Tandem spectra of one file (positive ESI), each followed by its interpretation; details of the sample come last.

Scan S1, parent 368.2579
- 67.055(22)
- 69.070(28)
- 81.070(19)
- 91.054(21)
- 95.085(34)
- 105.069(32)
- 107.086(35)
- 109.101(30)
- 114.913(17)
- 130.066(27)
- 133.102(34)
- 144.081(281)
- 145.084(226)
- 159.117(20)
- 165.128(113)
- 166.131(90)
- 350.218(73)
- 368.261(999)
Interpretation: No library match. Formula: undetermined. Fragments with one fitting formula: 165.128 C11H17O+, 159.117 C12H15+, 144.081 C10H10N+, 133.102 C10H13+, 130.066 C9H8N+, 109.101 C8H13+, 107.086 C8H11+, 105.069 C8H9+, 95.085 C7H11+, 91.054 C7H7+, 81.070 C6H9+, 69.070 C5H9+, 67.055 C5H7+. RT 6.7 min.

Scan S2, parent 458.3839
- 55.055(43) (C4H7+)
- 57.070(18) (C4H9+)
- 58.066(104) (C3H8N+)
- 59.073(20)
- 60.081(56) (C3H10N+)
- 69.070(64) (C5H9+)
- 71.086(15) (C5H11+)
- 75.044(12) (C3H7O2+)
- 83.086(61) (C6H11+)
- 85.029(32) (C4H5O2+)
- 97.101(32) (C7H13+)
- 111.117(12) (C8H15+)
- 144.102(26) (C7H14NO2+)
- 162.112(13) (C7H16NO3+)
- 236.149(102) (C10H22NO5+)
- 397.271(18)
- 398.275(127)
- 458.384(999) (C26H52NO5+ precursor)
Interpretation: Composition C26H52NO5+; not identified further. RT 6.7 min.

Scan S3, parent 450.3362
- 94.065(285) (C6H8N+)
- 107.086(219) (C8H11+)
- 119.085(135) (C9H11+)
- 121.101(140) (C9H13+)
- 133.101(144) (C10H13+)
- 135.117(215) (C10H15+)
- 147.117(165) (C11H15+)
- 149.133(146) (C11H17+)
- 159.117(136) (C12H15+)
- 161.132(162) (C12H17+)
- 176.107(342) (C11H14NO+)
- 201.164(140) (C15H21+)
- 215.180(214) (C16H23+)
- 229.159(127) (C16H21O+)
- 321.258(313) (C24H33+ (loss of C6H11NO2))
- 339.268(563) (C24H35O+ (loss of C6H9NO))
- 397.310(209) (C27H41O2+ (loss of C3H3N))
- 432.326(999) (C30H42NO+ (loss of H2O))
Interpretation: Tentative composition C30H44NO2+. RT 6.7 min.

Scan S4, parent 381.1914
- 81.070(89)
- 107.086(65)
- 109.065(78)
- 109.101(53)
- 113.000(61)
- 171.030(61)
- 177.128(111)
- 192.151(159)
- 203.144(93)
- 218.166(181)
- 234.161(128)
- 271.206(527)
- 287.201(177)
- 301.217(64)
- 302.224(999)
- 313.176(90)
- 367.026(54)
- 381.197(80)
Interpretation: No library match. Formula: undetermined. Fragments with one fitting formula: 109.101 C8H13+, 109.065 C7H9O+, 107.086 C8H11+, 81.070 C6H9+. RT 6.8 min.

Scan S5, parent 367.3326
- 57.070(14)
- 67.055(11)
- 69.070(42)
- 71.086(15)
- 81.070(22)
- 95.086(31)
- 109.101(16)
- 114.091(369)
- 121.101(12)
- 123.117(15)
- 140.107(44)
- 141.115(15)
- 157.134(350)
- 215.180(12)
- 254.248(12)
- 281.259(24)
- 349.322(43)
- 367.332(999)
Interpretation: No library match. Ranked ion formulas (unconfirmed): C22H43N2O2+ 0.90. Under C22H43N2O2+: assigned ions: 349.322 C22H41N2O+, 281.259 C17H33N2O+, 157.134 C8H17N2O+, 140.107 C8H14NO+, 114.091 C6H12NO+, 109.101 C8H13+, 95.086 C7H11+, 81.070 C6H9+, 69.070 C5H9+. Precursor loses H2O to 349.322. RT 6.9 min.

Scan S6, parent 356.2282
- 67.054(53) (C5H7+)
- 74.060(179)
- 81.070(71) (C6H9+)
- 92.071(250)
- 93.070(48) (C7H9+)
- 95.086(77) (C7H11+)
- 105.070(51) (C8H9+)
- 107.086(77) (C8H11+)
- 109.101(80) (C8H13+)
- 119.086(69) (C9H11+)
- 121.101(54) (C9H13+)
- 135.117(69) (C10H15+)
- 145.101(55) (C11H13+)
- 147.117(71) (C11H15+)
- 159.117(76) (C12H15+ (loss of C3H19NO8))
- 247.169(55)
- 338.306(132)
- 356.227(999) (C15H34NO8+ precursor)
Interpretation: Tentative composition C15H34NO8+. This spectrum alone may not be enough to confirm it. RT 7.1 min.

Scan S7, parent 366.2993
- 57.070(14)
- 62.060(693) (C2H8NO+)
- 80.080(17)
- 81.070(26)
- 93.070(16)
- 95.085(54) (C7H11+)
- 107.085(44) (C8H11+)
- 109.101(25)
- 112.093(14)
- 121.101(19)
- 135.116(26)
- 151.112(78) (C10H15O+)
- 262.870(17)
- 305.247(241)
- 323.257(26)
- 348.290(68)
- 349.274(22)
- 366.299(999) (C20H41NNaO3+ precursor)
Interpretation: Probably Cer 20:0;O2, C20H41NO3, as [M+Na]+. Another ion of the same compound would help confirm this. RT 7.1 min.

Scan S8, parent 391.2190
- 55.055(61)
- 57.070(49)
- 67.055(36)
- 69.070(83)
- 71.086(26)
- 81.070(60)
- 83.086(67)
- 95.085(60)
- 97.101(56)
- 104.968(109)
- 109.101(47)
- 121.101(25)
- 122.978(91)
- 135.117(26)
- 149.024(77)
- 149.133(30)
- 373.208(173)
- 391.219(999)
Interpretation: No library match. Formula: undetermined. Precursor loses H2O to 373.208. Fragments with one fitting formula: 149.133 C11H17+, 135.117 C10H15+, 121.101 C9H13+, 109.101 C8H13+, 97.101 C7H13+, 95.085 C7H11+, 83.086 C6H11+, 81.070 C6H9+, 71.086 C5H11+, 69.070 C5H9+, 67.055 C5H7+, 57.070 C4H9+, 55.055 C4H7+. RT 7.2 min.

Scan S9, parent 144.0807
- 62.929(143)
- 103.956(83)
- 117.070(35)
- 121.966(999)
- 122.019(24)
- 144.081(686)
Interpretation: Reads as inorganic or metal-containing ion. RT 7.3 min.

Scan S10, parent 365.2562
- 69.070(40) (C5H9+)
- 81.070(60) (C6H9+)
- 97.065(62) (C6H9O+)
- 109.101(57) (C8H13+)
- 145.102(54) (C11H13+)
- 157.101(56) (C12H13+)
- 173.133(54) (C13H17+ (loss of C9H17N2NaO))
- 175.147(38) (C13H19+ (loss of C9H15N2NaO))
- 183.118(47)
- 187.148(52) (C14H19+ (loss of C8H15N2NaO))
- 211.148(68) (C16H19+ (loss of C6H15N2NaO))
- 213.164(40) (C16H21+ (loss of C6H13N2NaO))
- 239.179(65) (C18H23+ (loss of C4H11N2NaO))
- 285.220(132) (C18H30NaO+ (loss of C4H4N2))
- 286.229(80) (C20H30O+•)
- 297.179(165)
- 319.158(56)
- 365.257(999) (C22H34N2NaO+ precursor)
Interpretation: Tentative composition C22H34N2NaO+. Another ion of the same compound would help confirm this. RT 7.3 min.

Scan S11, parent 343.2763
- 81.070(79) (C6H9+)
- 93.070(59) (C7H9+)
- 95.085(67) (C7H11+)
- 105.070(56) (C8H9+)
- 107.086(63) (C8H11+)
- 117.070(118) (C9H9+)
- 119.086(48) (C9H11+)
- 121.101(52) (C9H13+)
- 131.086(167) (C10H11+)
- 135.117(47) (C10H15+)
- 144.081(999) (C10H10N+ (loss of C12H25NO))
- 145.101(178) (C11H13+ (loss of C11H22N2O))
- 159.117(180) (C12H15+ (loss of C10H20N2O))
- 161.107(98) (C10H13N2+ (loss of C12H22O))
- 171.117(50) (C13H15+ (loss of C9H20N2O))
- 173.133(141) (C13H17+ (loss of C9H18N2O))
- 311.235(64)
- 326.249(48)
Interpretation: Likely formula C22H34N2O ([M+H]+, ion C22H35N2O+). RT 7.3 min.

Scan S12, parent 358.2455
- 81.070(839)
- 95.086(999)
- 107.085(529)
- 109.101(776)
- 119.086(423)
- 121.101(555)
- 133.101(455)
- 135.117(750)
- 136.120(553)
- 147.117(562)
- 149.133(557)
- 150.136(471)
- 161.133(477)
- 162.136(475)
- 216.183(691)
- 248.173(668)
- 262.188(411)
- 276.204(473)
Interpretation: Likely formula C23H32O3 ([M+H]+, ion C23H33O3+). What was isolated is the M+1 isotope of that ion. RT 7.4 min.

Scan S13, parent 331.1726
- 69.070(62) (C5H9+)
- 81.070(77) (C6H9+)
- 93.070(66) (C7H9+)
- 95.086(81) (C7H11+)
- 107.085(66) (C8H11+)
- 109.101(103) (C8H13+)
- 111.026(125) (C6H7S+)
- 119.085(67) (C9H11+)
- 121.101(66) (C9H13+)
- 133.101(69) (C10H13+ (loss of C10H14O2S))
- 135.080(81) (C9H11O+ (loss of C11H16OS))
- 139.021(122) (C7H7OS+ (loss of C13H20O))
- 161.132(67) (C12H17+ (loss of C8H10O2S))
- 163.058(68) (C10H11S+ (loss of C10H16O2))
- 167.053(999) (C9H11OS+ (loss of C11H16O))
- 191.052(145) (C11H11OS+ (loss of C9H16O))
- 191.143(164) (C13H19O+ (loss of C7H8OS))
- 331.173(540) (C20H27O2S+ precursor)
Interpretation: Tentative composition C20H27O2S+. RT 7.5 min.

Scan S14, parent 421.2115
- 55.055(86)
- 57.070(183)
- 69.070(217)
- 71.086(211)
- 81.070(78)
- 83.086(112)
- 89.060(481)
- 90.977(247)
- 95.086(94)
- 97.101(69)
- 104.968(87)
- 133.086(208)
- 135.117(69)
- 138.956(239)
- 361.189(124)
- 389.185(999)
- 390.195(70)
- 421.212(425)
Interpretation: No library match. Formula: undetermined. Precursor loses CH4O to 389.185. Fragments with one fitting formula: 135.117 C10H15+, 133.086 C6H13O3+, 97.101 C7H13+, 95.086 C7H11+, 89.060 C4H9O2+, 83.086 C6H11+, 81.070 C6H9+, 71.086 C5H11+, 69.070 C5H9+, 57.070 C4H9+, 55.055 C4H7+. Possible markers: 133.086 (polyethylene glycol unit), 89.060 (polyethylene glycol unit). RT 7.6 min.

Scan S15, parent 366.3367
- 56.050(23)
- 82.065(46) (C5H8N+)
- 102.091(21)
- 252.268(115) (C17H34N+ (loss of C6H10O2))
- 264.269(999) (C18H34N+ (loss of C5H10O2))
- 282.279(104) (C18H36NO+ (loss of C5H8O))
- 366.337(32) (C23H44NO2+ precursor)
Interpretation: Tentatively the lipid Cer 23:1;O2 (C23H45NO3, [M+H-H2O]+). RT 7.7 min.

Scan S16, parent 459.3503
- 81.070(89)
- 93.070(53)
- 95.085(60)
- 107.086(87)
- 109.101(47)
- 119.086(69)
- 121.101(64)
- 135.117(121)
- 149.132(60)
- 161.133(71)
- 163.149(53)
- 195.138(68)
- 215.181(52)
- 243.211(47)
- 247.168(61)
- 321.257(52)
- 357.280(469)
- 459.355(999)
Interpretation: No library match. Formula: undetermined. Fragments with one fitting formula: 163.149 C12H19+, 161.133 C12H17+, 149.132 C11H17+, 135.117 C10H15+, 121.101 C9H13+, 119.086 C9H11+, 109.101 C8H13+, 107.086 C8H11+, 95.085 C7H11+, 93.070 C7H9+, 81.070 C6H9+. RT 7.7 min.

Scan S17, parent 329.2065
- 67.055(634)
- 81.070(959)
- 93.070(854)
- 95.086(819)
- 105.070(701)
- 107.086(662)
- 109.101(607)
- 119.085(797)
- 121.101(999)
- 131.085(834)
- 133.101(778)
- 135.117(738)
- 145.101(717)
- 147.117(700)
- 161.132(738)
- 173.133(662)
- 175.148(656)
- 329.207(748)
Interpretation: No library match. Ranked ion formulas (unconfirmed): C16H29N2O5+ 0.30. Fragments with one fitting formula: 173.133 C13H17+, 161.132 C12H17+, 147.117 C11H15+, 145.101 C11H13+, 135.117 C10H15+, 133.101 C10H13+, 131.085 C10H11+, 121.101 C9H13+, 119.085 C9H11+, 109.101 C8H13+, 107.086 C8H11+, 105.070 C8H9+, 95.086 C7H11+, 93.070 C7H9+, 81.070 C6H9+, 67.055 C5H7+. RT 7.8 min.

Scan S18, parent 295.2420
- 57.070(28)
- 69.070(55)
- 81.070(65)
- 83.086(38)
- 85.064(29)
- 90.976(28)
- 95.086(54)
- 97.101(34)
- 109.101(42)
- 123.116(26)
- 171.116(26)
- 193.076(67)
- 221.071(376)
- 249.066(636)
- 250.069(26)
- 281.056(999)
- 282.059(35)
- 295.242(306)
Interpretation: Tentative composition C22H31+. Another ion of the same compound would help confirm this. Much of the strong signal is not assigned to this ion. RT 7.8 min.

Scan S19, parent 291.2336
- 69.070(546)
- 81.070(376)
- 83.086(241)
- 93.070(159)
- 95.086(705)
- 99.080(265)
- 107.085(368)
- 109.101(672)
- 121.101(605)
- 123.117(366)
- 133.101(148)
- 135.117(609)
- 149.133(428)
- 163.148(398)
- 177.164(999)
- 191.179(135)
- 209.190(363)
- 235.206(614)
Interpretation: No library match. Formula: undetermined. Fragments with one fitting formula: 163.148 C12H19+, 149.133 C11H17+, 135.117 C10H15+, 133.101 C10H13+, 123.117 C9H15+, 121.101 C9H13+, 109.101 C8H13+, 107.085 C8H11+, 99.080 C6H11O+, 95.086 C7H11+, 93.070 C7H9+, 83.086 C6H11+, 81.070 C6H9+, 69.070 C5H9+. RT 8.2 min.

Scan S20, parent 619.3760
- 105.922(41)
- 227.104(138) (C13H16NaO2+)
- 322.811(42)
- 374.821(47)
- 380.874(41)
- 478.770(43)
- 527.314(112)
- 619.375(999) (C40H52NaO4+ precursor)
Interpretation: Tentatively Astaxanthin, CC(C=CC=C(C)C=CC1=C(C)C(=O)C(O)CC1(C)C)=CC=CC=C(C)C=CC=C(C)C=CC1=C(C)C(=O)C(O)CC1(C)C (C40H52O4, [M+Na]+). Class: Prenol lipids. Another ion of the same compound would help confirm this. RT 8.6 min.

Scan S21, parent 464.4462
- 56.050(23)
- 82.065(71) (C5H8N+)
- 95.085(23)
- 196.206(103) (C13H26N+)
- 208.206(999) (C14H26N+)
- 226.217(112) (C14H28NO+)
- 236.238(33)
- 264.269(51) (C18H34N+)
Interpretation: Probably Cer 30:1;O2, C30H59NO3, as [M+H-H2O]+. RT 9.5 min.

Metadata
Source given for the study: environmental samples
MS platform: Q Exactive
Preparation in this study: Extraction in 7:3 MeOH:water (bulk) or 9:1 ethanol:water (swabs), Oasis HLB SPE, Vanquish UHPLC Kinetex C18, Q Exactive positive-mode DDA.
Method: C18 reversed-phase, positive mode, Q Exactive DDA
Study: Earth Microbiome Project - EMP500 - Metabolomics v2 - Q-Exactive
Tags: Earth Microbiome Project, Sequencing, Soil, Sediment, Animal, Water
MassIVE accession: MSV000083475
